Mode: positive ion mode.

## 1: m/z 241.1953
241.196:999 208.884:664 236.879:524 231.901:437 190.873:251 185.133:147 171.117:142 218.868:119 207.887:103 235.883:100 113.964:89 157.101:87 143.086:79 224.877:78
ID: Tentative composition C18H25+. This scan alone may not settle the call. Some main peaks are unassigned, so the spectrum may be mixed. Retention time: 7.6 min.

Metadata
Organism or sample type: Mus musculus
Instrument: Q Exactive
Preparation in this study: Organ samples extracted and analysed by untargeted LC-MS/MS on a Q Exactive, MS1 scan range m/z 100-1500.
Sex: female
Material: lung
Dataset: ABX 3D Mouse Plates 22-28
Keywords: 3DMouse
